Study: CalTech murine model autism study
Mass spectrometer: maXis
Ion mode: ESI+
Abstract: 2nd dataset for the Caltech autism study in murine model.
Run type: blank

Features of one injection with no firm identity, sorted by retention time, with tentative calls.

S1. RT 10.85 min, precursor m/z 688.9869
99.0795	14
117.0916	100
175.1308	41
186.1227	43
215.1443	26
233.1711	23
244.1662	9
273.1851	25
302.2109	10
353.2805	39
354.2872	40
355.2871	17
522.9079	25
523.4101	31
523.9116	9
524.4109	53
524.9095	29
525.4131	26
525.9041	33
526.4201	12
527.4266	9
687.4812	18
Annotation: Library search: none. No formula scored well. Low-mass fragments fit 117.0916 C6H13O2+.

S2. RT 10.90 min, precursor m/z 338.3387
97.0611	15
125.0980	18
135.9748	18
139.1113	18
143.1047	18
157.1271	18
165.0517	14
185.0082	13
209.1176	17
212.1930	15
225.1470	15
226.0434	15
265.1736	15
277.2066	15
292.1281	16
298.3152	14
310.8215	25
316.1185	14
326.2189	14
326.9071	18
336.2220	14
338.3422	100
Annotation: Tentative composition C22H44NO+. A better scan would help confirm this.

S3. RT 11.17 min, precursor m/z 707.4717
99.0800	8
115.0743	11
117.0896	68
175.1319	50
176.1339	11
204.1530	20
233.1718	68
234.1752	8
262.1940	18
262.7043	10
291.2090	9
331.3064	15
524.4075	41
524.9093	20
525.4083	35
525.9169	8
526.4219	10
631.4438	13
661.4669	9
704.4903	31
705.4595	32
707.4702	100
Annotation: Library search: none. No formula scored well. Neutral losses: CH2O2 to 661.4669.
